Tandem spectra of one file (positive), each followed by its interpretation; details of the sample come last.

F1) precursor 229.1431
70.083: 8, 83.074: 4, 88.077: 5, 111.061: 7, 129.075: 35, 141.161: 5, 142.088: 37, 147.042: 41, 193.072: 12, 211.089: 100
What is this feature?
The ion is C12H21O4+. A better scan would help confirm this. Some main peaks are unassigned, so the spectrum may be mixed. Retention time: 3.8 min.

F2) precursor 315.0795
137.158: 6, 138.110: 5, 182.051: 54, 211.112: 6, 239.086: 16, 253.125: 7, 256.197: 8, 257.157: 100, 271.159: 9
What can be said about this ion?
The ion is C10H16N2NaO8+. A better scan would help confirm this. Some main peaks are unassigned, so the spectrum may be mixed. Retention time: 3.8 min.

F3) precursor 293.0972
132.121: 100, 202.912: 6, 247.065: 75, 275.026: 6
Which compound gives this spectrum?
Best ion formula, uncertain: C10H17N2O8+. Another ion of the same compound would help confirm this. Some main peaks are unassigned, so the spectrum may be mixed. Retention time: 3.8 min.

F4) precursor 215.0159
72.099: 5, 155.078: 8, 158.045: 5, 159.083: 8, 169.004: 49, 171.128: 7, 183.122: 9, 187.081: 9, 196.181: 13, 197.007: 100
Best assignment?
Tentatively Citric acid, O=C(O)CC(O)(CC(=O)O)C(=O)O (C6H8O7, [M+Na]+). A better scan would help confirm this. Retention time: 3.8 min.
Peak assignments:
  m/z 197.007 C6H6NaO6+ (loss of H2O)
Structure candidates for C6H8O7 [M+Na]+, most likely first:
  0.58 Citric acid, O=C(O)CC(O)(CC(=O)O)C(=O)O
  0.04 2-(dioxiran-3-ylmethyl)-2-hydroxybutanedioic acid, O=C(O)CC(O)(CC1OO1)C(=O)O
  0.38 not listed

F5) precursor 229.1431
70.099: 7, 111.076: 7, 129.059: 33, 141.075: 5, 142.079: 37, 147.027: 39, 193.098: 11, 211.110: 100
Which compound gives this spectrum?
Best ion formula, uncertain: C12H21O4+. A better scan would help confirm this. Some main peaks are unassigned, so the spectrum may be mixed. Retention time: 3.8 min.

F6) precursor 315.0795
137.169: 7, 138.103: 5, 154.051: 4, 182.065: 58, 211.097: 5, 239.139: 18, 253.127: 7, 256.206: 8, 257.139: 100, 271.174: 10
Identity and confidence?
The ion is C10H16N2NaO8+. A better scan would help confirm this. Some main peaks are unassigned, so the spectrum may be mixed. Retention time: 3.8 min.

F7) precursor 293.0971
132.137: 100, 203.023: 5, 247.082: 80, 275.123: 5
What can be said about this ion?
Best ion formula, uncertain: C10H17N2O8+. Another ion of the same compound would help confirm this. Some main peaks are unassigned, so the spectrum may be mixed. Retention time: 3.8 min.

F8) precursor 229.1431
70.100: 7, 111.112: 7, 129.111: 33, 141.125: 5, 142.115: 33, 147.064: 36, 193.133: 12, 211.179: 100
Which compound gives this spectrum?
Best ion formula, uncertain: C12H21O4+. A better scan would help confirm this. Some main peaks are unassigned, so the spectrum may be mixed. Retention time: 3.8 min.

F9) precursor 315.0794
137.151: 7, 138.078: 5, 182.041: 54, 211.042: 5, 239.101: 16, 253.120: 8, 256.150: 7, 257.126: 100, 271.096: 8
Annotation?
The ion is C10H16N2NaO8+. A better scan would help confirm this. Some main peaks are unassigned, so the spectrum may be mixed. Retention time: 3.8 min.

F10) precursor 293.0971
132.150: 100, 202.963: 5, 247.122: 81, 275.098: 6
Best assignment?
Best ion formula, uncertain: C10H17N2O8+. Another ion of the same compound would help confirm this. Some main peaks are unassigned, so the spectrum may be mixed. Retention time: 3.8 min.

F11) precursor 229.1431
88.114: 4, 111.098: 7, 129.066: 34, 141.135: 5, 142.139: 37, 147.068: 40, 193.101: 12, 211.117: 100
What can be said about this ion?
Best ion formula, uncertain: C12H21O4+. A better scan would help confirm this. Some main peaks are unassigned, so the spectrum may be mixed. Retention time: 3.8 min.

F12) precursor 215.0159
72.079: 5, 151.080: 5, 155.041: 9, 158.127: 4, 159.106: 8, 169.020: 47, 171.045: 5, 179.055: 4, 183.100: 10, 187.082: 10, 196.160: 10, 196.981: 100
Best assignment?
The ion is C6H8NaO7+. A better scan would help confirm this. Some main peaks are unassigned, so the spectrum may be mixed. Retention time: 3.8 min.

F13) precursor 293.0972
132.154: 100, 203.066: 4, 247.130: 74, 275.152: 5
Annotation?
Best ion formula, uncertain: C10H17N2O8+. Another ion of the same compound would help confirm this. Some main peaks are unassigned, so the spectrum may be mixed. Retention time: 3.8 min.

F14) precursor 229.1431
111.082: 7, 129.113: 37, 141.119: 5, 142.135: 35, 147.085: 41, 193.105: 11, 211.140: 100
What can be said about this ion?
Best ion formula, uncertain: C12H21O4+. A better scan would help confirm this. Some main peaks are unassigned, so the spectrum may be mixed. Retention time: 3.8 min.

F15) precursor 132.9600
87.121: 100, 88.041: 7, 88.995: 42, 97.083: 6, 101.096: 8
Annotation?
Likely inorganic or metal-containing ion. A better scan would help confirm this. Retention time: 3.8 min.

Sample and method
Sample origin: Homo sapiens
Instrument: LTQ Orbitrap Velos (Thermo Scientific)
Material: maternal plasma
Study: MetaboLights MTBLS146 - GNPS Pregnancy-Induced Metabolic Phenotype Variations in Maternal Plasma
